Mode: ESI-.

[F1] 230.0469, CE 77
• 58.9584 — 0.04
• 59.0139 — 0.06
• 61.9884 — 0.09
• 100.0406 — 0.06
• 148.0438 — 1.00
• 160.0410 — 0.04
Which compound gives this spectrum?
By mass alone: 59.0139 C2H3O2-. No confident formula. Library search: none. Retention 323 s.

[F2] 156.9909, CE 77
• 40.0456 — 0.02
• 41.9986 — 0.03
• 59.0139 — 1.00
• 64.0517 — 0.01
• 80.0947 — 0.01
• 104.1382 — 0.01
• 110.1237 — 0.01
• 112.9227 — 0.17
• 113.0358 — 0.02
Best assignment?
Losses from the precursor: H3PO4 to 59.0139. By mass alone: 59.0139 C2H3O2-. No confident formula. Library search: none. Retention 328 s.

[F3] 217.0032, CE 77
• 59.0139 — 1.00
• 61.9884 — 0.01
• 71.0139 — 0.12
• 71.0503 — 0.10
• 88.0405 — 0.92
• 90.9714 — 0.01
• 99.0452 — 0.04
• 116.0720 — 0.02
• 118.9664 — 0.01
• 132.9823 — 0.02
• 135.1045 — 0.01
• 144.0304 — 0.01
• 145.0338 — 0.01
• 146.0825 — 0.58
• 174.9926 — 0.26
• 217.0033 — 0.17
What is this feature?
Losses from the precursor: C2H2O to 174.9926. By mass alone: 71.0139 C3H3O2-, 59.0139 C2H3O2-. No confident formula. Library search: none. Retention 315 s.

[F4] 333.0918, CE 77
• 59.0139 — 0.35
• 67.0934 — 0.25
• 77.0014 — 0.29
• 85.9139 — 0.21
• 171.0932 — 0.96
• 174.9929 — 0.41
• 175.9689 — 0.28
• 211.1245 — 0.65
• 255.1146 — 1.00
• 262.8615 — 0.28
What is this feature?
Tentatively benzylpenillic acid, CC1(C)SC2C(C(=O)O)N=C(Cc3ccccc3)N2C1C(=O)O (C16H18N2O4S, [M-H]-). Retention 324 s.
Peak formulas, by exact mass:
- 255.1146 C15H15N2O2-
- 211.1245 C14H15N2-
- 171.0932 C11H11N2-
- 59.0139 C2H3O2-
Chance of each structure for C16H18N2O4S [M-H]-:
- benzylpenillic acid, CC1(C)SC2C(C(=O)O)N=C(Cc3ccccc3)N2C1C(=O)O (0.65)
- something else (0.35)

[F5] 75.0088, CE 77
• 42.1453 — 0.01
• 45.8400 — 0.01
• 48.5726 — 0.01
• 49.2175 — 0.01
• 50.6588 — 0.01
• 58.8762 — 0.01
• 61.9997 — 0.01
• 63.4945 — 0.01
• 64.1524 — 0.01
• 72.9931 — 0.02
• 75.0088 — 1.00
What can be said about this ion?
Composition C2H3O3-; not identified further. This scan alone may not settle the call. Retention 325 s.

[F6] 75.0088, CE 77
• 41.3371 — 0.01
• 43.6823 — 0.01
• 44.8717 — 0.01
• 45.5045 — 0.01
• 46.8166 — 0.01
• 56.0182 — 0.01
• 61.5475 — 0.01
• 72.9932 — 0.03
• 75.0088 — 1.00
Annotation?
Composition C2H3O3-; not identified further. This scan alone may not settle the call. Retention 319 s.

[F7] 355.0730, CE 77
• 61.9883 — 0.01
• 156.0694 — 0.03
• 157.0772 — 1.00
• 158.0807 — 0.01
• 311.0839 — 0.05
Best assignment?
Likely formula C16H18N2O4S ([M+Na-2H]-, ion C16H16N2NaO4S-). Another ion of the same compound would help confirm this. Retention 325 s.
Peak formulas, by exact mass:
- 311.0839 C15H16N2NaO2S-

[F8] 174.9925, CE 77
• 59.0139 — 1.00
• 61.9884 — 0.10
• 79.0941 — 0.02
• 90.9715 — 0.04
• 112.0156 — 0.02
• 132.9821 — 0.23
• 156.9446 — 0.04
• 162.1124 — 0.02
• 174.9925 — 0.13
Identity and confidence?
Losses from the precursor: C2H2O to 132.9821. By mass alone: 59.0139 C2H3O2-. No confident formula. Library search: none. Retention 327 s.

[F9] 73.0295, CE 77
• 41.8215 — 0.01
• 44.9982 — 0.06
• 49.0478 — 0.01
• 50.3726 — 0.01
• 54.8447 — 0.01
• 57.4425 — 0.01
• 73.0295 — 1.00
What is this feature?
Composition C3H5O2-; not identified further. This scan alone may not settle the call. Retention 327 s.

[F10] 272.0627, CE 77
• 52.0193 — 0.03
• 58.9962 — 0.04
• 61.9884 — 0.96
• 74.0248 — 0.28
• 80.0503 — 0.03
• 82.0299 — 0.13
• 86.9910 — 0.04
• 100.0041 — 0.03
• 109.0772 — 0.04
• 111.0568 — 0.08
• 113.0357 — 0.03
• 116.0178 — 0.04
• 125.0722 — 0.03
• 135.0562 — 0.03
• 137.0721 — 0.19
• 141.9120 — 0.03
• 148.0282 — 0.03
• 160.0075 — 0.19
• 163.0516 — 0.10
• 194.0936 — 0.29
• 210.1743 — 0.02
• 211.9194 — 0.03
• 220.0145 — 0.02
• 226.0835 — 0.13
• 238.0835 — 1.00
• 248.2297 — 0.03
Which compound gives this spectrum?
By mass alone: 74.0248 C2H4NO2-. Commonly read as 74.0248 (glycinate), though other structures fit. No confident formula. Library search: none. The spectrum may be mixed. Retention 326 s.

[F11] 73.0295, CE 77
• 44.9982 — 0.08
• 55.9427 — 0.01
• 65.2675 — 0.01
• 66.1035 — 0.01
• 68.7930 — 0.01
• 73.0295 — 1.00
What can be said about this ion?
Composition C3H5O2-; not identified further. This scan alone may not settle the call. Retention 318 s.
Peak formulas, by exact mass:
- 73.0295 C3H5O2- precursor
- 44.9982 CHO2-
Chance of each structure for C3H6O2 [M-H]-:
- propionate, CCC(=O)O (0.26)
- something else (0.74)

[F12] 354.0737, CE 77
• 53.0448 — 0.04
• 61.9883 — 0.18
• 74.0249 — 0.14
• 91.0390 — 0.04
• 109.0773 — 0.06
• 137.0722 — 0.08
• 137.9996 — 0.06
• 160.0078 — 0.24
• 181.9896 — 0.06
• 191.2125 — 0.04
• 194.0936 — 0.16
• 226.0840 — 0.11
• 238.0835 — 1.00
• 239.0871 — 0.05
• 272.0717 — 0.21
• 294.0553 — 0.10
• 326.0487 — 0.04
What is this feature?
By mass alone: 137.0722 C7H9N2O-, 109.0773 C6H9N2-, 74.0249 C2H4NO2-. Candidate ion formulas, none certain: C14H13FN3O7- 0.12. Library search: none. Retention 322 s.

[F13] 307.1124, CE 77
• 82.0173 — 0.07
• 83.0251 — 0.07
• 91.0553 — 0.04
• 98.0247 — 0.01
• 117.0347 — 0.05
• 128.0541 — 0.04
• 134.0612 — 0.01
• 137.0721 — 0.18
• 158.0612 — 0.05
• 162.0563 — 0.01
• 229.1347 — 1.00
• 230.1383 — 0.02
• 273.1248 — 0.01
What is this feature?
[M-H]- of C15H20N2O3S, probably benzylpenilloic acid, CC1(C)SC(CNC(=O)Cc2ccccc2)NC1C(=O)O. Retention 330 s.
Peak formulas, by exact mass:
- 229.1347 C14H17N2O-
- 158.0612 C10H8NO-
- 137.0721 C7H9N2O-
- 117.0347 C8H5O- (*C(=O)Cc1ccccc1)
- 83.0251 C3H3N2O-
Chance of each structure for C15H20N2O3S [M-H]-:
- benzylpenilloic acid, CC1(C)SC(CNC(=O)Cc2ccccc2)NC1C(=O)O (0.73)
- something else (0.27)

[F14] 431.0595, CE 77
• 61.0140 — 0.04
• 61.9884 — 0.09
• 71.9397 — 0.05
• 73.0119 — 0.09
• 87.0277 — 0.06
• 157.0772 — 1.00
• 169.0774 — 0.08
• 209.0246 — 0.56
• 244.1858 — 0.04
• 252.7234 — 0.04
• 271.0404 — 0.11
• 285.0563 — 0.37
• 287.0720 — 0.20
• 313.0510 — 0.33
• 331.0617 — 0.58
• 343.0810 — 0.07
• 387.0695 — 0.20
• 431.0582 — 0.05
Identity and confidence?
Losses from the precursor: CO2 to 387.0695. By mass alone: 169.0774 C11H9N2-, 157.0772 C10H9N2-. No confident formula. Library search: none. Retention 326 s.

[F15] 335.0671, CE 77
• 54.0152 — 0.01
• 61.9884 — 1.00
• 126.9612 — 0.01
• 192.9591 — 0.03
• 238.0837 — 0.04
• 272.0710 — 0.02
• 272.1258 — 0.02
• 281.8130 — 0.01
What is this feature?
Candidate ion formulas, none certain: C10H15N4O7S- 0.58; C18H11N2O5- 0.42. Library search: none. Retention 321 s.

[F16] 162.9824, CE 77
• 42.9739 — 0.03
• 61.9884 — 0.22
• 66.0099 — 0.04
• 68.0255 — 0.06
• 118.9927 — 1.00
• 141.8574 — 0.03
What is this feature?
Best ion formula, uncertain: C3F5O2-. Retention 329 s.
Peak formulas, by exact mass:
- 118.9927 C2F5-

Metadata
Species: Mus musculus
Instrument: Thermo orbitrap exploris 240
Sample: treatment: 13C-labelled BCAA (Leu, Ile, Val) tracer; time: 24 h; genotype: control (empty vector); material: differentiated brown adipocytes; chromatography: HILIC; ACQUITY UPLC BEH Amide (100 × 2.1mm, 1.7um); Cell
Title: 13C BCAA tracing in differentiated brown adipocyte
Accession: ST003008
